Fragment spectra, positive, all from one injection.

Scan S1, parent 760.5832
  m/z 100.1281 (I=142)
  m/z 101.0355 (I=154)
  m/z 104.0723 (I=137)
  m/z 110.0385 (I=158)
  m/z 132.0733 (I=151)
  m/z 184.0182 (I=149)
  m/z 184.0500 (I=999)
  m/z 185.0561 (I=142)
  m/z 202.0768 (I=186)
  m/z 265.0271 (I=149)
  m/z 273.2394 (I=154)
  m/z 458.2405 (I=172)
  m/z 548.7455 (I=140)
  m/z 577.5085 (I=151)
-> Best ion formula, uncertain: C42H83NO8P+. This scan alone may not settle the call. It comes off at 4.6 min.

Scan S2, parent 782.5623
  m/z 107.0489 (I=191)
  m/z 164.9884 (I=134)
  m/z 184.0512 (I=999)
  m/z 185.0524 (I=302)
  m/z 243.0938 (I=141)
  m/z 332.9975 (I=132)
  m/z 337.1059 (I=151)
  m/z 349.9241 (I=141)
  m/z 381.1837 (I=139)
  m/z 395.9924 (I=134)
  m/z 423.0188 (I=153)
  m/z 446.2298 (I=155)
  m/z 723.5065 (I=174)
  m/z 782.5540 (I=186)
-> Best ion formula, uncertain: C42H82NNaO8P+. Another ion of the same compound would help confirm this. It comes off at 4.7 min.

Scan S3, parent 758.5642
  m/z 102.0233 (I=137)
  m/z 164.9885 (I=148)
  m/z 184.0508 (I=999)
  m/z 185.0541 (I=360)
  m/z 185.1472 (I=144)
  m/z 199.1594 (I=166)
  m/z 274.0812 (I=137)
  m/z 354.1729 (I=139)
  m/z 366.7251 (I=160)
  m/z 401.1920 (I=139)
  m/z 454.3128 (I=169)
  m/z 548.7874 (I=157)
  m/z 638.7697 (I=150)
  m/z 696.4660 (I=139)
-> Best ion formula, uncertain: C42H81NO8P+. This scan alone may not settle the call. It comes off at 4.6 min.

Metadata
MS platform: maXis
Method: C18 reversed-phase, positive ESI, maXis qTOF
Run type: blank
Study: Cross Sectional CF Sputum Samples
Repository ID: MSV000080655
